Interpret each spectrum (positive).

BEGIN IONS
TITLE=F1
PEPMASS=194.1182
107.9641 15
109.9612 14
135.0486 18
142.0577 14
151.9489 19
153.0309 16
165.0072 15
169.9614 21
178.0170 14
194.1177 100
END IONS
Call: Ion formula probably C11H16NO2+. Much of the strong signal is not assigned to this ion. Elutes at 4.7 min.

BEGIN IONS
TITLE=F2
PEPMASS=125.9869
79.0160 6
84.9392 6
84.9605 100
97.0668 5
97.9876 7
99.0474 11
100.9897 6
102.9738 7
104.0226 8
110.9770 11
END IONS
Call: Reads as inorganic or metal-containing ion. Estimated probability 0.80. Elutes at 4.7 min.

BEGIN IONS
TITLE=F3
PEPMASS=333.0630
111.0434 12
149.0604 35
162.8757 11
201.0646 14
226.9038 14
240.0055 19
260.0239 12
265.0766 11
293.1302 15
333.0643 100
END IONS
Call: Composition C12H14N4NaO4S+; not identified further. This ion alone may not settle the call. Elutes at 5.0 min.

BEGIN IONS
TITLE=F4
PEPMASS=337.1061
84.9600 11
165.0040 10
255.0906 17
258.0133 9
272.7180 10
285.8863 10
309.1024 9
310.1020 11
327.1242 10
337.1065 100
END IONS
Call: No formula scored well. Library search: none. Elutes at 5.1 min.

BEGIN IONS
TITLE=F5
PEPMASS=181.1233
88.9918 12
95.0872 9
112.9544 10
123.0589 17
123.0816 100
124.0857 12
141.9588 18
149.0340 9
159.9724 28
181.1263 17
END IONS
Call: Reads as inorganic or metal-containing ion. This scan alone may not settle the call. Estimated probability 0.75. Elutes at 5.1 min.

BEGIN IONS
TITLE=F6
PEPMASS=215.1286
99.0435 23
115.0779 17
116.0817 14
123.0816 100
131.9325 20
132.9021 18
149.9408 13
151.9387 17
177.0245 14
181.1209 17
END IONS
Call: Ion formula probably C11H19O4+. This scan alone may not settle the call. Elutes at 5.1 min.

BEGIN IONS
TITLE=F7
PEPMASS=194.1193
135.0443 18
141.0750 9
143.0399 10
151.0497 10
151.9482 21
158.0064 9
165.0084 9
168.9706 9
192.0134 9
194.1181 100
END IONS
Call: Reads as inorganic or metal-containing ion. This scan alone may not settle the call. Estimated probability 0.77. Elutes at 5.2 min.

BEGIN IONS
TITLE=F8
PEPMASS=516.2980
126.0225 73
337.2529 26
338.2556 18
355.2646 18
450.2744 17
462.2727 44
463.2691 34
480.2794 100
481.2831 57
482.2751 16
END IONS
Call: [M+H]+ of C26H45NO7S; best candidate, uncertain: taurohyocholic acid, CC(CCC(=O)NCCS(=O)(=O)O)C1CCC2C3C(O)C(O)C4CC(O)CCC4(C)C3CCC12C. Class: Steroids and steroid derivatives. Estimated probability 0.53. Elutes at 5.2 min.
Candidates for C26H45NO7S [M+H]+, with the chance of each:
  53% taurohyocholic acid, CC(CCC(=O)NCCS(=O)(=O)O)C1CCC2C3C(O)C(O)C4CC(O)CCC4(C)C3CCC12C
  7% CC(CCC(=O)NCCS(=O)(=O)O)C1CCC2C3CC(O)C4CC(O)CCC4(C)C3CC(O)C12C
  5% CC(CCC(=O)NCCS(=O)(=O)O)C1CCC2C3(O)CCC4CC(O)CCC4(C)C3CC(O)C12C
  35% not listed
Peaks:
  m/z 126.0225 C2H8NO3S+
  m/z 337.2529 C24H33O+
  m/z 338.2556 C16H36NO6+
  m/z 355.2646 C24H35O2+
  m/z 462.2727 C26H40NO4S+ (3 H2O lost)
  m/z 480.2794 C26H42NO5S+ (2 H2O lost)
  m/z 482.2751 C26H42O6S+•

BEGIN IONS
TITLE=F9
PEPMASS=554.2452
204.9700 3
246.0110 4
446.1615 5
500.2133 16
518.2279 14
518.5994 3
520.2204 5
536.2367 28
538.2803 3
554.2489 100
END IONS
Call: Precursor loses H2O to 536.2367, 2 H2O to 518.2279. No formula scored well. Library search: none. Elutes at 5.2 min.

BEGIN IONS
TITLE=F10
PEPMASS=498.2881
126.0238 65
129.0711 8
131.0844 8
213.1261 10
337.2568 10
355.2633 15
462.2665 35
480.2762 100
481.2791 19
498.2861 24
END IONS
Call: Composition C26H44NO6S+; not identified further. Elutes at 5.2 min.

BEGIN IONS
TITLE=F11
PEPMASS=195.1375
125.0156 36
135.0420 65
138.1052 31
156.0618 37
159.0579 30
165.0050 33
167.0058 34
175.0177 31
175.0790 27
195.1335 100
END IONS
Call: No formula scored well. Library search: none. Elutes at 5.3 min.

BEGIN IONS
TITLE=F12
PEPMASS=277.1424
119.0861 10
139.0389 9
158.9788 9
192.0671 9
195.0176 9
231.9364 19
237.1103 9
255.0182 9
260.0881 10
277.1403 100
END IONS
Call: No formula scored well. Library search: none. Elutes at 5.5 min.

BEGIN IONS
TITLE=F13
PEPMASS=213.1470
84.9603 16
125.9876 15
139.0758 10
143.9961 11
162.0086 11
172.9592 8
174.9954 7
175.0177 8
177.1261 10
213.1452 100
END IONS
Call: Precursor loses 2 H2O to 177.1261. No formula scored well. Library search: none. Elutes at 5.5 min.

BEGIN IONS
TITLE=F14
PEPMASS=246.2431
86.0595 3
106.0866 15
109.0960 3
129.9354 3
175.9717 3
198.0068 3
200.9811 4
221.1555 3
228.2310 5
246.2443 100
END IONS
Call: Composition C14H32NO2+; not identified further. Elutes at 5.8 min.

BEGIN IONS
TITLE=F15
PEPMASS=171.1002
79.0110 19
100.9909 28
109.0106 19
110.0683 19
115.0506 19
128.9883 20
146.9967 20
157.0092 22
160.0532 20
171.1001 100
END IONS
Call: No formula scored well. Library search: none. Elutes at 6.0 min.

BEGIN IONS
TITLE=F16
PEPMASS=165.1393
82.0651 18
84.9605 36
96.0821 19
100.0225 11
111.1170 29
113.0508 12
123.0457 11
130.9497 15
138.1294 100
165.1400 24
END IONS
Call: Ion C10H17N2+, likely [M+H]+ of C10H16N2; structure open. This scan alone may not settle the call. Estimated probability 0.90. Elutes at 6.1 min.
Candidates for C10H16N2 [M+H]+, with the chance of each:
  30% 2,5-diisocyano-2,5-dimethylhexane, [C-]#[N+]C(C)(C)CCC(C)(C)[N+]#[C-]
  14% 1,8-diisocyanooctane, [C-]#[N+]CCCCCCCC[N+]#[C-]
  10% 2,2,5,5-tetramethylhexanedinitrile, CC(C)(C#N)CCC(C)(C)C#N
  5% 2,5-diisocyano-2,4-dimethylhexane, [C-]#[N+]C(C)C(C)CC(C)(C)[N+]#[C-]
  41% not listed
Peaks:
  m/z 82.0651 C5H8N+ (C5H9N lost)
  m/z 96.0821 C6H10N+ (C4H7N lost)
  m/z 111.1170 C8H15+ (C2H2N2 lost)
  m/z 138.1294 C9H16N+ (HCN lost)
  m/z 165.1400 C10H17N2+ precursor

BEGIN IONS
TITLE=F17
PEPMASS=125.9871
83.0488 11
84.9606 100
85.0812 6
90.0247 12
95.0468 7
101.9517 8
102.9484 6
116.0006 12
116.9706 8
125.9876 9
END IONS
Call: Ion formula probably C3H6Cl2N+. This scan alone may not settle the call. Estimated probability 0.64. Elutes at 6.4 min.
Peaks:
  m/z 84.9606 CH3Cl2+ (C2H3N lost)
  m/z 125.9876 C3H6Cl2N+ precursor

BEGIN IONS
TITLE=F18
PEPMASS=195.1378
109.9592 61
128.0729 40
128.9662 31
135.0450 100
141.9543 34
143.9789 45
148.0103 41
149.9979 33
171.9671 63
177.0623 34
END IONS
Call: Ion formula probably C12H19O2+. May be an in-source fragment. Much of the strong signal is not assigned to this ion. Elutes at 6.4 min.

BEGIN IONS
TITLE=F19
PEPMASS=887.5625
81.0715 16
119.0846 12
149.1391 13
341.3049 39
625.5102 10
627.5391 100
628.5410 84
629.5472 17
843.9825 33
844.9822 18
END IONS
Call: Ion C47H84O13P+, likely [M+H]+ of C47H83O13P; structure open. Class: Glycerophospholipids. Estimated probability 0.83. Elutes at 6.5 min.
Peaks:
  m/z 625.5102 C37H69O7+
  m/z 627.5391 C41H71O4+

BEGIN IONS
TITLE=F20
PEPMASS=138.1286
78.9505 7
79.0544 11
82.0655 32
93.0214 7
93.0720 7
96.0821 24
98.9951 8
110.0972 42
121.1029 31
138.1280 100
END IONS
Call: Ion C9H16N+, likely [M+H]+ of C9H15N; structure open. Estimated probability 0.90. Elutes at 6.7 min.
Peaks:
  m/z 79.0544 C6H7+ (C3H9N lost)
  m/z 82.0655 C5H8N+ (C4H8 lost)
  m/z 96.0821 C6H10N+ (C3H6 lost)
  m/z 110.0972 C7H12N+ (C2H4 lost)
  m/z 121.1029 C9H13+ (NH3 lost)
  m/z 138.1280 C9H16N+ precursor

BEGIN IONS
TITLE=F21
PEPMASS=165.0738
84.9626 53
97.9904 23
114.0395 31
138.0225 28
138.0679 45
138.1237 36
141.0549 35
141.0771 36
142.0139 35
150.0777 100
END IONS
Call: No formula scored well. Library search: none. Elutes at 6.7 min.

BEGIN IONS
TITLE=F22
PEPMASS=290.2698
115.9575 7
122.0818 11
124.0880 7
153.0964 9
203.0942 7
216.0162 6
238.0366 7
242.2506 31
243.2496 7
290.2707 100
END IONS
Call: No formula scored well. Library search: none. Elutes at 6.9 min.

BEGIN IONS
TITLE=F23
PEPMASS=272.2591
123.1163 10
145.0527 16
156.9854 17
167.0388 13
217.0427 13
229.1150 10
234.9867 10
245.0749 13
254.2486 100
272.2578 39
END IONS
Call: Composition C16H34NO2+; not identified further. Elutes at 6.9 min.

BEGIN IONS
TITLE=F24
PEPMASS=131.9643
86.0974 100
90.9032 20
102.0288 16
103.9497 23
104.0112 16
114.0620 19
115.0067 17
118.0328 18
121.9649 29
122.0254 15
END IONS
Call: Reads as inorganic or metal-containing ion. This scan alone may not settle the call. Estimated probability 0.77. Elutes at 7.0 min.

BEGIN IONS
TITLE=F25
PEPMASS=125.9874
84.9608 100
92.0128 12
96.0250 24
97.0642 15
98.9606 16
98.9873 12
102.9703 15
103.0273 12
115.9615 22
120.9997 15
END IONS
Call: Reads as inorganic or metal-containing ion. This scan alone may not settle the call. Estimated probability 0.68. Elutes at 7.1 min.

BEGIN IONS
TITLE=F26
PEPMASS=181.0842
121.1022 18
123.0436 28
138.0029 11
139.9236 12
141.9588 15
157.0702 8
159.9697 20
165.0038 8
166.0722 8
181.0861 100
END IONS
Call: No formula scored well. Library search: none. Elutes at 7.2 min.

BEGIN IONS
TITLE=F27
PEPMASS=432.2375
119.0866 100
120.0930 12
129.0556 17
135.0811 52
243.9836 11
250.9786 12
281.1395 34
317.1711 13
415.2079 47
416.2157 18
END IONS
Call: Ion formula probably C24H34NO6+. Estimated probability 0.61. Elutes at 7.5 min.
Peaks:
  m/z 119.0866 C9H11+
  m/z 129.0556 C6H9O3+
  m/z 135.0811 C9H11O+
  m/z 281.1395 C15H21O5+

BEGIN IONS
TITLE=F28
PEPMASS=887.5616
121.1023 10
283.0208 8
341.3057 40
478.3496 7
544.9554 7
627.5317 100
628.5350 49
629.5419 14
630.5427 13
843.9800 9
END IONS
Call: Ion formula probably C47H84O13P+. Estimated probability 0.58. Elutes at 7.6 min.
Peaks:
  m/z 121.1023 C9H13+
  m/z 341.3057 C21H41O3+
  m/z 629.5419 C37H73O7+
  m/z 630.5427 C44H70O2+•

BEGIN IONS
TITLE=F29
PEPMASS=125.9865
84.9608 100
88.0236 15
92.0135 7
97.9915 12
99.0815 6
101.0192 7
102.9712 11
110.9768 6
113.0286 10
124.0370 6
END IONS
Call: Reads as inorganic or metal-containing ion. Estimated probability 0.80. Elutes at 7.6 min.

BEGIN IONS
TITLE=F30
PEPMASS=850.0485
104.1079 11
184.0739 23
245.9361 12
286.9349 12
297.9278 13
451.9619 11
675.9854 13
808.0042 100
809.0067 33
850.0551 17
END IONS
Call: Precursor loses C3H6 to 808.0042. No formula scored well. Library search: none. Elutes at 8.1 min.

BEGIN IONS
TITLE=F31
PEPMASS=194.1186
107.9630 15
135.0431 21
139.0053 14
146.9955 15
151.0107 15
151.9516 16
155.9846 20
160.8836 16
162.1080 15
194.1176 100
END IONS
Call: Ion formula probably C11H16NO2+. This scan alone may not settle the call. Elutes at 8.2 min.

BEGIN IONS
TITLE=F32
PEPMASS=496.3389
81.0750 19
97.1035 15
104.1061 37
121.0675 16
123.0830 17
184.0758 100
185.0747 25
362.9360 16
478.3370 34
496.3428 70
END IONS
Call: Composition C24H51NO7P+; not identified further. Much of the strong signal is not assigned to this ion. Elutes at 8.3 min.

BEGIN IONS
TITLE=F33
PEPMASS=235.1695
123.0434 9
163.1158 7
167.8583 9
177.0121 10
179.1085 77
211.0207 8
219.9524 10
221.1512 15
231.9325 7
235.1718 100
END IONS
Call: Ion C15H23O2+, likely [M+H]+ of C15H22O2; structure open. Estimated probability 0.72. Elutes at 8.4 min.
Peaks:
  m/z 179.1085 C11H15O2+ (C4H8 lost)
  m/z 235.1718 C15H23O2+ precursor

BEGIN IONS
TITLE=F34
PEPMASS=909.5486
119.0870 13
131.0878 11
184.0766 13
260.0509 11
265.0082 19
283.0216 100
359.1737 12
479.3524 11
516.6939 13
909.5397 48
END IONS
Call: Likely the lipid PI 38:4 (C47H83O13P, [M+Na]+). Estimated probability 0.75. Elutes at 8.4 min.
Peaks:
  m/z 119.0870 C9H11+
  m/z 359.1737 C17H27O8+

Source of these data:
Mass spectrometer: maXis 4G
Study design: Plasma from portal vein and peripheral blood of germ-free and specific-pathogen-free mice was profiled to see how the gut microbiota shapes circulating metabolites such as bile acids. Each sample was run undiluted and at 10x dilution.
Run type: blank
Title: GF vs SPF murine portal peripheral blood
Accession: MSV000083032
